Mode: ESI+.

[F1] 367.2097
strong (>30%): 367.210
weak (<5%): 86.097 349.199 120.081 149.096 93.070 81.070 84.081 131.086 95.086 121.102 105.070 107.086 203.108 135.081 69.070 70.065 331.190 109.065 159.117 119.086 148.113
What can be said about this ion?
Neutral losses: H2O to 349.199, 2 H2O to 331.190. Low-mass fragments fit 159.117 C12H15+, 149.096 C10H13O+, 148.113 C10H14N+, 135.081 C9H11O+, 131.086 C10H11+, 121.102 C9H13+, 120.081 C8H10N+, 119.086 C9H11+, 109.065 C7H9O+, 107.086 C8H11+, 105.070 C8H9+, 95.086 C7H11+, 93.070 C7H9+, 86.097 C5H12N+, 84.081 C5H10N+, 81.070 C6H9+, 70.065 C4H8N+, 69.070 C5H9+. Retention time: 3.0 min.

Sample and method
Sample origin: Mus musculus
Acquired on: Q-Exactive
Study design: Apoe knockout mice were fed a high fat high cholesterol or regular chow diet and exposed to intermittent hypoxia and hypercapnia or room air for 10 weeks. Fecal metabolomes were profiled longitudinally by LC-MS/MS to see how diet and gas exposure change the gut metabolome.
Genotype: Apoe knockout
Material: feces
Title: ApoEKO IHC mousegut
